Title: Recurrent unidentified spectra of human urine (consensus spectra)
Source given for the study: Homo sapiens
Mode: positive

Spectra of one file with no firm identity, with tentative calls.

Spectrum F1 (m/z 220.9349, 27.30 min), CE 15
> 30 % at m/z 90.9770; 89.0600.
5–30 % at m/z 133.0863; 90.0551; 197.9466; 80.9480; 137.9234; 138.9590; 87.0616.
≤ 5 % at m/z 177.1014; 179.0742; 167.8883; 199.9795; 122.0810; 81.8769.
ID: Reads as inorganic or metal-containing ion. A better scan would help confirm this. (p = 0.78)

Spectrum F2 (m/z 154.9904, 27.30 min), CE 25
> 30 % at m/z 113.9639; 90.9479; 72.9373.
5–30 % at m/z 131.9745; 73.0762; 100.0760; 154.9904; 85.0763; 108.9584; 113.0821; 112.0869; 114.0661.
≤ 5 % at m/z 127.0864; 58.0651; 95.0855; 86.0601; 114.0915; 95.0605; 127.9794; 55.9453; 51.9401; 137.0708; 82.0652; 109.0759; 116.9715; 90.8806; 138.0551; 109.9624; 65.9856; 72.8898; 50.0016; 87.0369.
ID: Reads as inorganic or metal-containing ion. (p = 0.80)

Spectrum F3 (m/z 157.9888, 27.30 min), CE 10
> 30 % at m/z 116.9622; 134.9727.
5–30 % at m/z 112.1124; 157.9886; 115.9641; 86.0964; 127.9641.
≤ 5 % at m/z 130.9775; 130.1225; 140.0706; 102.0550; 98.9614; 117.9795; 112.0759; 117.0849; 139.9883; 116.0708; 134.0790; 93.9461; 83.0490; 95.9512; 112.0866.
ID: Reads as inorganic or metal-containing ion. A better scan would help confirm this. (p = 0.78)

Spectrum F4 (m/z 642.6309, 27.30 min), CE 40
> 30 % at m/z 335.3427 [C22H43N2+].
5–30 % at m/z 308.2956 [C20H38NO+]; 642.6326 [precursor].
≤ 5 % at m/z 129.8715; 335.3787; 634.0080; 127.1563; 381.3730; 311.6725; 208.8347; 90.9768; 366.7836; 325.8784; 180.2180; 537.0607; 115.0649; 254.1862; 51.9366; 58.0475; 192.7676.
ID: Ion C42H80N3O+, likely [M]+ of C42H80N3O; structure open. (p = 0.74).
Possible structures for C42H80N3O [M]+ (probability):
CCCCCCCCC=CCCCCCCCC(=O)NCC[N+]1(CC)CCN=C1CCCCCCCC=CCCCCCCCC: 0.38
CCCCCCCCC=CCCCCCCCC(=O)NCC[N+]1=C(CCCCCCCC=CCCCCCCCC)N(CC)CC1: 0.04
none of these: 0.58

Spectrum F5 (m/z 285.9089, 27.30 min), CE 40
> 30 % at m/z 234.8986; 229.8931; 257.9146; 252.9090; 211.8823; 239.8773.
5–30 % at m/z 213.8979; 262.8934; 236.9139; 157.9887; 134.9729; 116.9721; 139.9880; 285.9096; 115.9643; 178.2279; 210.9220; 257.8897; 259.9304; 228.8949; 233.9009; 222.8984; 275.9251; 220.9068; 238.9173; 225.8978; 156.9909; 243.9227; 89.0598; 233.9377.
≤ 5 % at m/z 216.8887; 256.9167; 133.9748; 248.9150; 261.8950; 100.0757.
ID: Reads as inorganic or metal-containing ion. (p = 0.80)

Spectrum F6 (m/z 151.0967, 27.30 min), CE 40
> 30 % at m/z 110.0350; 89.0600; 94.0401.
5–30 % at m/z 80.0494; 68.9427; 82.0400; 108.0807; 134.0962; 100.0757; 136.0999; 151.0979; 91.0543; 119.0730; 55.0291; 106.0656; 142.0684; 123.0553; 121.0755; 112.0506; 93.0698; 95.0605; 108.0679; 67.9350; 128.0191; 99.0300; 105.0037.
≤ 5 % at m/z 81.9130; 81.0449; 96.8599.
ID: Ion C6H15O4+, likely [M+H]+ of C6H14O4; structure open.

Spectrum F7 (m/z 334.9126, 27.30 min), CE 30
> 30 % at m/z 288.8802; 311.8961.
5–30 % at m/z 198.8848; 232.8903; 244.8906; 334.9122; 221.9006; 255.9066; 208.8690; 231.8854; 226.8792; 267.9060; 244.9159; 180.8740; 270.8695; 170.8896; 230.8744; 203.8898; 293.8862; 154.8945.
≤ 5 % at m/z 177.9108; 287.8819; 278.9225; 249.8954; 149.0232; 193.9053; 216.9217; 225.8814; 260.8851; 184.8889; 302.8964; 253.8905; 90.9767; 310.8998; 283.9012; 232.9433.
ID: Reads as inorganic or metal-containing ion. (p = 0.80)

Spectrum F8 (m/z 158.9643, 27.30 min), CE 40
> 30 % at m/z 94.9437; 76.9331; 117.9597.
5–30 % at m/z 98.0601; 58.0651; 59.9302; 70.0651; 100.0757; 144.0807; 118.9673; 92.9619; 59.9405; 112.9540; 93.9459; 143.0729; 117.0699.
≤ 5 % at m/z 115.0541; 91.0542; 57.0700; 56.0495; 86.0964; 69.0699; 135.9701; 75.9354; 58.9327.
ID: Reads as inorganic or metal-containing ion. (p = 0.80)

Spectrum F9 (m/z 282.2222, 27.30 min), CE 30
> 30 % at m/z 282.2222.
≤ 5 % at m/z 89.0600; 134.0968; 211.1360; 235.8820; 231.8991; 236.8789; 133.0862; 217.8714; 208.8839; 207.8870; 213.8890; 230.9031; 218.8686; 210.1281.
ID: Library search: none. Formula: undetermined. Small ions: 134.0968 C9H12N+.

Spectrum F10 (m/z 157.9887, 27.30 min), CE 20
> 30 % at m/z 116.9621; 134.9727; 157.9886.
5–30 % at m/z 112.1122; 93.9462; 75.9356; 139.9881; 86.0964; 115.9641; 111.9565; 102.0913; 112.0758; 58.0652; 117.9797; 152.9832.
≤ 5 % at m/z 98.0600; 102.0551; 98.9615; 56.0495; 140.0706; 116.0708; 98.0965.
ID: Reads as inorganic or metal-containing ion. (p = 0.80)

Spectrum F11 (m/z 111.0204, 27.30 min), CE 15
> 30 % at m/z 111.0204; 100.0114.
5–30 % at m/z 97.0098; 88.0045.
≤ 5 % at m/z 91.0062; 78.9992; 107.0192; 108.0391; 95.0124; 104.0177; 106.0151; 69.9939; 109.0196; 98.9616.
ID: Reads as inorganic or metal-containing ion. A better scan would help confirm this. (p = 0.78)

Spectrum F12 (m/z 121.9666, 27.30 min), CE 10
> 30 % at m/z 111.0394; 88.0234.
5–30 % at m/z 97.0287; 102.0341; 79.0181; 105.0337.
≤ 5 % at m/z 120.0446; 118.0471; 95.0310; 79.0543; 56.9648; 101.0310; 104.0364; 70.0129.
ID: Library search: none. Formula: undetermined.

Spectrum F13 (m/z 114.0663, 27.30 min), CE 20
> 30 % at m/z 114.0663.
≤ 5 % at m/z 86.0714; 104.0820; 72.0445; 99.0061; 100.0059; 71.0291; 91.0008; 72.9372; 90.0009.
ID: Composition C4H8N3O+; not identified further. A better scan would help confirm this.

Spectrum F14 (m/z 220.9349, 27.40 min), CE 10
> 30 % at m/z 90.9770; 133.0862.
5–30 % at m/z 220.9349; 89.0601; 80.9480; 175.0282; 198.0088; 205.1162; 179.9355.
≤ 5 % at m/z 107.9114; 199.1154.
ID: Reads as inorganic or metal-containing ion. A better scan would help confirm this. (p = 0.78)

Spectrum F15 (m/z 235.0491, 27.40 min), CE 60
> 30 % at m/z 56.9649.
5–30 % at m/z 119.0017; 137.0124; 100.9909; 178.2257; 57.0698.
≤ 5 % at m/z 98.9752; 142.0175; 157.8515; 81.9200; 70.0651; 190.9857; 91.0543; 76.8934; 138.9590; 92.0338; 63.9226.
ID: Likely calcium adduct ion: CaC7H15O6+. (p = 0.62)

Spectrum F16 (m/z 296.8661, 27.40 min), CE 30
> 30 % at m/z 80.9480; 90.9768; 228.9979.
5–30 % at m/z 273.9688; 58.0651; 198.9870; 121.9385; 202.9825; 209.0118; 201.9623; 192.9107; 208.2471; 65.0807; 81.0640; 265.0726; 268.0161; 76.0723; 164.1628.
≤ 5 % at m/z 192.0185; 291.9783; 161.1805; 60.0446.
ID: Reads as inorganic or metal-containing ion. (p = 0.80)
